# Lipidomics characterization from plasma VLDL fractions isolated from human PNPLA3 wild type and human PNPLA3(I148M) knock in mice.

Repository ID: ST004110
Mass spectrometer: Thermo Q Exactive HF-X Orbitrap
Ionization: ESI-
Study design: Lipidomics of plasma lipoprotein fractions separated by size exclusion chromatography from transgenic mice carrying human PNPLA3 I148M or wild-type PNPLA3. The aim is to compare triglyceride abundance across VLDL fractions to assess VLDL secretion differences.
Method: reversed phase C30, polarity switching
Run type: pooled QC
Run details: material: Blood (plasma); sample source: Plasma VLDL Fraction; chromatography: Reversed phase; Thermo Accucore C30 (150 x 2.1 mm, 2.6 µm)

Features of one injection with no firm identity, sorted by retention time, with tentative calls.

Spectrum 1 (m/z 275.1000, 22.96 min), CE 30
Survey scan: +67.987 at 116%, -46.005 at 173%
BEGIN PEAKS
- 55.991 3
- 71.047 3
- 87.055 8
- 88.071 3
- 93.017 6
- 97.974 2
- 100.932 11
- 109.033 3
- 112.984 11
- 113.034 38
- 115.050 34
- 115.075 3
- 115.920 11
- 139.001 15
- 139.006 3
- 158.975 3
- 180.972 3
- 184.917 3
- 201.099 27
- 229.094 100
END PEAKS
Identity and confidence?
Ion formula probably C9H15N4O6-.
Peak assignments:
229.094: C8H13N4O4- loss of CH2O2
201.099: C7H13N4O3- loss of C2H2O3
115.050: C4H7N2O2-

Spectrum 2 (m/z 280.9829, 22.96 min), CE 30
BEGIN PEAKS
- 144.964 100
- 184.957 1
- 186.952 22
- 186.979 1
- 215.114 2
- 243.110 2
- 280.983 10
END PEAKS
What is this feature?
Likely inorganic or metal-containing ion. The spectrum may be mixed.

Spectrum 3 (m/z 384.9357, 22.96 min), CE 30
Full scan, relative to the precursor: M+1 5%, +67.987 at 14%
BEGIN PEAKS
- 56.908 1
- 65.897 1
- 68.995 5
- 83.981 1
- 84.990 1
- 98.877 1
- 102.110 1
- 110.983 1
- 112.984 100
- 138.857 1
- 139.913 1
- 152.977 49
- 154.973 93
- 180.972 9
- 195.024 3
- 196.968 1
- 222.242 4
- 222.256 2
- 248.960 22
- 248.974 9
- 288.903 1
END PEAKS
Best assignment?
Likely inorganic or metal-containing ion.

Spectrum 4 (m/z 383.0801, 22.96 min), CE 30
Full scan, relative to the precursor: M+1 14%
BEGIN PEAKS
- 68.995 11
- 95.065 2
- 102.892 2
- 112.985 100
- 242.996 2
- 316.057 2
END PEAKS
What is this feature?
Likely inorganic or metal-containing ion.

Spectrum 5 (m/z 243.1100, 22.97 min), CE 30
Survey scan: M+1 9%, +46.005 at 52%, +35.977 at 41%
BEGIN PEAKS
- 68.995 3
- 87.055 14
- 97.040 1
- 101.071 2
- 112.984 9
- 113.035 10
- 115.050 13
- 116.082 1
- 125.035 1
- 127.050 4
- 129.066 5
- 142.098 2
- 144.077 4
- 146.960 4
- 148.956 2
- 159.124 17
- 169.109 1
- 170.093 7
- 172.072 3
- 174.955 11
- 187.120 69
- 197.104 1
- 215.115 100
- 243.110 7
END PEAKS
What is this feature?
Reads as magnesium adduct ion (MgC11H15N4O-).

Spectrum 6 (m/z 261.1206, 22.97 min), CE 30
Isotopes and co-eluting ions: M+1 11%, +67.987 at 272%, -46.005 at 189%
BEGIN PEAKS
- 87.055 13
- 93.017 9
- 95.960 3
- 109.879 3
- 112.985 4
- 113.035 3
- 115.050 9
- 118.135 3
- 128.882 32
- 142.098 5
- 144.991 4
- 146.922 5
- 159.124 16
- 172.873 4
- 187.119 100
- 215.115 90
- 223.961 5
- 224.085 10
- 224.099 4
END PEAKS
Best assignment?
Ion formula probably C9H17N4O5-.
Peak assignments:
215.115: C8H15N4O3- loss of CH2O2
187.119: C7H15N4O2- loss of C2H2O3
159.124: C6H15N4O-
142.098: C6H12N3O-
115.050: C4H7N2O2-
87.055: C3H7N2O-

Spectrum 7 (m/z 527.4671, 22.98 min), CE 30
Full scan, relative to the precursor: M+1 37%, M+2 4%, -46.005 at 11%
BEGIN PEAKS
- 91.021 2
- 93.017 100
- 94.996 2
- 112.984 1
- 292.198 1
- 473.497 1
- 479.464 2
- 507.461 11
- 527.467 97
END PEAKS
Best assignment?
Ion formula probably C32H63O5-. This ion alone may not settle the call. Some main peaks are unassigned, so the spectrum may be mixed.

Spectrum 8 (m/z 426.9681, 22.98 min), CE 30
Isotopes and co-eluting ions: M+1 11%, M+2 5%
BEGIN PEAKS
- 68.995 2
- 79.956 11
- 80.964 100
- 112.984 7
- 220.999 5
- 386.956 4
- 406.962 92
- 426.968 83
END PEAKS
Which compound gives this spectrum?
Likely inorganic or metal-containing ion.

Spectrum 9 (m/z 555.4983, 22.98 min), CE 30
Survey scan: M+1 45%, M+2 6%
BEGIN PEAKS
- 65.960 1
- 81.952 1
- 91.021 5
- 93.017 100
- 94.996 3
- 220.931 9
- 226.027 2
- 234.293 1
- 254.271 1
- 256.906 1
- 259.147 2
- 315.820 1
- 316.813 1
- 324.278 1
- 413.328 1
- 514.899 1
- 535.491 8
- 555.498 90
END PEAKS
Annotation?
Ion formula probably C34H67O5-. This ion alone may not settle the call. Some main peaks are unassigned, so the spectrum may be mixed.

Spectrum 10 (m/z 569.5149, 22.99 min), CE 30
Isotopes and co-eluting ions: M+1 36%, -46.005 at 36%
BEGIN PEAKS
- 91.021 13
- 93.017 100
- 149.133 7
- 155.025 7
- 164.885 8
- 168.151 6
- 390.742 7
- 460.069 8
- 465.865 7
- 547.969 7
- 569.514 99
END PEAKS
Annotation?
Ion formula probably C35H69O5-. This ion alone may not settle the call. Some main peaks are unassigned, so the spectrum may be mixed.

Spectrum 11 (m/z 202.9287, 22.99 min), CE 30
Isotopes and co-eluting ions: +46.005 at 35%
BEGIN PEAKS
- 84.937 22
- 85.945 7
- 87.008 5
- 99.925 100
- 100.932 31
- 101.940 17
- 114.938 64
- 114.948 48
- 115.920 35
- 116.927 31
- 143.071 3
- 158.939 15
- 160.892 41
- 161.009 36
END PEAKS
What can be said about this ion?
Likely inorganic or metal-containing ion.

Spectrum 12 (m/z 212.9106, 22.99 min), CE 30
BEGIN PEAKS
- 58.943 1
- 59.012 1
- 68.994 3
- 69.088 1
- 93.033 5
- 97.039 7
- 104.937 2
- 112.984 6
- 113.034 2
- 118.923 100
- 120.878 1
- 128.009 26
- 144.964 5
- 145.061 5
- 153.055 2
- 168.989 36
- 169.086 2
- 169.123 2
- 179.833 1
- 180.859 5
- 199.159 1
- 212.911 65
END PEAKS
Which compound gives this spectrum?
Likely inorganic or metal-containing ion.

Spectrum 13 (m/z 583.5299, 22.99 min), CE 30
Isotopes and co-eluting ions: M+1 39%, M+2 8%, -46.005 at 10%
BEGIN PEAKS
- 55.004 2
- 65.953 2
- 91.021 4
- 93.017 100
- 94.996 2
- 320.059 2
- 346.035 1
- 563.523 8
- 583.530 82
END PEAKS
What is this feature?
Ion formula probably C36H71O5-. This ion alone may not settle the call. Some main peaks are unassigned, so the spectrum may be mixed.

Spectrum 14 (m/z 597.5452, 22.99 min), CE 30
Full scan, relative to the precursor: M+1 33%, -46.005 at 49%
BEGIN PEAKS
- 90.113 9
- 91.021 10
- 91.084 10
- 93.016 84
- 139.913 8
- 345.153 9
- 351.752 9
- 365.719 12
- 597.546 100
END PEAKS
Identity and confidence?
Ion formula probably C37H73O5-. This ion alone may not settle the call.

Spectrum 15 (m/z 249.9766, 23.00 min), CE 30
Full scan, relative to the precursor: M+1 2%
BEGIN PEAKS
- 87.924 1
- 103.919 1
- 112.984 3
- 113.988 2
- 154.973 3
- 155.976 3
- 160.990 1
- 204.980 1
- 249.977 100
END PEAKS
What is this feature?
Likely inorganic or metal-containing ion.

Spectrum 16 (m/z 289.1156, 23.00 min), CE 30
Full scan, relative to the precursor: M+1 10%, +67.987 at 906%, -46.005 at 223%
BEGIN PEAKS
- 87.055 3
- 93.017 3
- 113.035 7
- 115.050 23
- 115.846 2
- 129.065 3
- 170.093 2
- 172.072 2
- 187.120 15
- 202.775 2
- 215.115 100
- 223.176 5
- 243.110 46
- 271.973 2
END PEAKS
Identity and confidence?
Ion formula probably C10H17N4O6-. Likely class: Carboxylic acids and derivatives.
Peak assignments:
243.110: C9H15N4O4- loss of CH2O2
215.115: C8H15N4O3- loss of C2H2O3
187.120: C7H15N4O2-
115.050: C4H7N2O2-
113.035: C4H5N2O2-

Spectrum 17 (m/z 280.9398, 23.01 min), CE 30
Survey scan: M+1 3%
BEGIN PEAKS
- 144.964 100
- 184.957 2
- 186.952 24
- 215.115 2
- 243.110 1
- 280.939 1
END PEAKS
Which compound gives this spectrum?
Likely inorganic or metal-containing ion.

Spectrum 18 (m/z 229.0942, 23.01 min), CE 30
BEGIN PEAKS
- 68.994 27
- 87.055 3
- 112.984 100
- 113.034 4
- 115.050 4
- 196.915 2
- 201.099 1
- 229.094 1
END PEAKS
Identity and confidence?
Ion formula probably C8H13N4O4-. This ion alone may not settle the call. Some main peaks are unassigned, so the spectrum may be mixed. The spectrum may be mixed.

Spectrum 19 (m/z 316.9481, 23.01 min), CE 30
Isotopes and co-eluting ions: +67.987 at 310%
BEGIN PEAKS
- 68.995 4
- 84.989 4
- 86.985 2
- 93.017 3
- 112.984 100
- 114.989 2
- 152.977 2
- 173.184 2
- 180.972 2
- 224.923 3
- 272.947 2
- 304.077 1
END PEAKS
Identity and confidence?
Likely inorganic or metal-containing ion.
